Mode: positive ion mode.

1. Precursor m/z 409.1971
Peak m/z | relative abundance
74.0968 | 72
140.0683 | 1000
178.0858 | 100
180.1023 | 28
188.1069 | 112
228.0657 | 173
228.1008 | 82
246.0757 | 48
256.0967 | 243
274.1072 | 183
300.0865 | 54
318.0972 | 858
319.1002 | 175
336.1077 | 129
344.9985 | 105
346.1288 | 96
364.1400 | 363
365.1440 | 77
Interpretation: Losses from the precursor: C2H7N to 364.1400. Small ions: 74.0968 C4H12N+. No formula scored well. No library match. Eluted at 2.1 min.

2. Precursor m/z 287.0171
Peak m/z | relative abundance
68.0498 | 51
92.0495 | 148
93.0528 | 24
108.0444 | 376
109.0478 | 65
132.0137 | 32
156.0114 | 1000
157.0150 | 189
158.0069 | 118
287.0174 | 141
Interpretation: Small ions: 68.0498 C4H6N+. No formula scored well. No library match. Eluted at 2.4 min.

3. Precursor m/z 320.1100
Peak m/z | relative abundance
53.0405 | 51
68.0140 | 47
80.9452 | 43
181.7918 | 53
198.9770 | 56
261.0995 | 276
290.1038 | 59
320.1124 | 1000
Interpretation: Likely formula C14H19NO6 ([M+Na]+, ion C14H19NNaO6+). This ion alone may not settle the call. Eluted at 0.5 min.

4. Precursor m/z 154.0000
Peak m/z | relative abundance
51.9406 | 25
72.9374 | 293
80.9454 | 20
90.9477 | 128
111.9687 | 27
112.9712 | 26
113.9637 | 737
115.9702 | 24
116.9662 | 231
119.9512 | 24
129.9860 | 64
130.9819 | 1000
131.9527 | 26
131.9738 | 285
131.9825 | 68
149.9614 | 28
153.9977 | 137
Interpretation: Likely inorganic or metal-containing ion. Eluted at 0.4 min.

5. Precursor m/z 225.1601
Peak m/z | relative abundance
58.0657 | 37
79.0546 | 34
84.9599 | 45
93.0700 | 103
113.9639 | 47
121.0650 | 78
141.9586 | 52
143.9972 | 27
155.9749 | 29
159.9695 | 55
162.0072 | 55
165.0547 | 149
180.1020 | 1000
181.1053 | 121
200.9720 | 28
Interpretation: Losses from the precursor: C2H7N to 180.1020. Likely formula C12H20N2O2 ([M+H]+, ion C12H21N2O2+). Eluted at 2.4 min.
Structure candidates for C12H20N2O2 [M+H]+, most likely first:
  2,5-bis[(dimethylamino)methyl]benzene-1,4-diol, CN(C)Cc1cc(O)c(CN(C)C)cc1O (0.11)
  none of these (0.89)

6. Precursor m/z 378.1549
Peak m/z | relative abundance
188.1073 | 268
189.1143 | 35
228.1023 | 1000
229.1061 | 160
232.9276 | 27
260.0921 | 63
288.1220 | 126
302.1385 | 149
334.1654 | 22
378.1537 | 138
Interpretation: Candidate ion formulas, none certain: C19H24NO7+ (score 0.76, explains 81%). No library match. Eluted at 1.8 min.

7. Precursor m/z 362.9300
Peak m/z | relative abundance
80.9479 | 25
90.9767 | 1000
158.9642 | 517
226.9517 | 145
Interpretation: Probably not a sample metabolite as such: salt cluster ion, C2H9O10SNa6+. Eluted at 0.3 min.

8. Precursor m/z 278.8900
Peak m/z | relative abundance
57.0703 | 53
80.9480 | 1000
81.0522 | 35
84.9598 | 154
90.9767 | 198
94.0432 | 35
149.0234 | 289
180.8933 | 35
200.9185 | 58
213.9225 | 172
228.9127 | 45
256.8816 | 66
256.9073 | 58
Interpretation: Likely inorganic or metal-containing ion. Eluted at 0.3 min.

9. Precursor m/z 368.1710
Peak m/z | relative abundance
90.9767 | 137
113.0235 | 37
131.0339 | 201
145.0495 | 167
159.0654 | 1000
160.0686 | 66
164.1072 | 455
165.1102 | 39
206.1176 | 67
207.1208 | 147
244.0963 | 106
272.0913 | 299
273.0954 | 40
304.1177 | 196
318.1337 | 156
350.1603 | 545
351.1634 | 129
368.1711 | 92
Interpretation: Losses from the precursor: H2O to 350.1603. Likely formula C18H25NO7 ([M+H]+, ion C18H26NO7+). Eluted at 1.9 min.

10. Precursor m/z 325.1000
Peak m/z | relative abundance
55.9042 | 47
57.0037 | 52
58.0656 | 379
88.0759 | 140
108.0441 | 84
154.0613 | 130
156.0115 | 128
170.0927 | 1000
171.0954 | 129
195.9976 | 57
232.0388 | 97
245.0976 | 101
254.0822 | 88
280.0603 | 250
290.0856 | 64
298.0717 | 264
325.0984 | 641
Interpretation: Small ions: 88.0759 C4H10NO+, 58.0656 C3H8N+. No formula scored well. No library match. Eluted at 2.7 min.

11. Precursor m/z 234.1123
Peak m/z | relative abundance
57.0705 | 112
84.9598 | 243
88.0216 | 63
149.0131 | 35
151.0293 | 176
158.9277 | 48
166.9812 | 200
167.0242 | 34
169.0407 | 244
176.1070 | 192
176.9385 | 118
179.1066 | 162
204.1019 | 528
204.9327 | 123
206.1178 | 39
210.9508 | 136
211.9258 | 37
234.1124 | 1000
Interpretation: Losses from the precursor: CH2O to 204.1019. Tentative composition C13H16NO3+. This spectrum alone may not be enough to confirm it. Eluted at 1.5 min.

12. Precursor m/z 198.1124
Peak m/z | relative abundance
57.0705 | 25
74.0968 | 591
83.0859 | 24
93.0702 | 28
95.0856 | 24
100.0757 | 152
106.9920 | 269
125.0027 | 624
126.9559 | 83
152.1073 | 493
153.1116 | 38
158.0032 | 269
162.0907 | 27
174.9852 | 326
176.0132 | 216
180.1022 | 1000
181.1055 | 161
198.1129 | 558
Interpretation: Losses from the precursor: H2O to 180.1022, CH2O2 to 152.1073. Likely formula C10H15NO3 ([M+H]+, ion C10H16NO3+). Eluted at 1.8 min.

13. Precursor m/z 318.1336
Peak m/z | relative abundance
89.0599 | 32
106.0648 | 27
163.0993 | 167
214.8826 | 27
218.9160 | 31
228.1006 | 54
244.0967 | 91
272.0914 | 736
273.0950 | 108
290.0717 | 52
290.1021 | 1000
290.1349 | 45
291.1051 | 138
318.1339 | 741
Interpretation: Losses from the precursor: C2H4 to 290.1021, C2H6O to 272.0914. Likely formula C17H19NO5 ([M+H]+, ion C17H20NO5+). Eluted at 2.6 min.

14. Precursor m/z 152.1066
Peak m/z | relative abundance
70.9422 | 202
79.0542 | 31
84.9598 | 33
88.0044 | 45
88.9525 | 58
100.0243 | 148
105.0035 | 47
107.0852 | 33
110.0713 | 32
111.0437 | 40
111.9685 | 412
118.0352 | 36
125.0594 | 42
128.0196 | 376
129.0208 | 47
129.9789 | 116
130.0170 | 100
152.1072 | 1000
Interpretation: Tentative composition C9H14NO+. Possibly formed in the source. Some main peaks are unassigned, so the spectrum may be mixed. Eluted at 1.8 min.

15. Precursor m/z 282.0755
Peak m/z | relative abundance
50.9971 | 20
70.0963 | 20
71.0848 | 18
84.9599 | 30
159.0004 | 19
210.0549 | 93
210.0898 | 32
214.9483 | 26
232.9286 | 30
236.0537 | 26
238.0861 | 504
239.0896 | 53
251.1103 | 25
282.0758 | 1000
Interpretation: Losses from the precursor: CO2 to 238.0861. Candidate ion formulas, none certain: C8H16N3O6S+ (score 0.09, explains 47%). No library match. Eluted at 0.8 min.

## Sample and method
MS platform: Q Exactive
Preparation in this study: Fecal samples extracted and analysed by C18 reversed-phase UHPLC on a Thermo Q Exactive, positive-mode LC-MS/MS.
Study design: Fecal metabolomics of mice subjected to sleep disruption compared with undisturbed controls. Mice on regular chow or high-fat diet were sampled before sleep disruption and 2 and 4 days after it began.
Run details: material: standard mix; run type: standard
Project: ONR MouseStudy
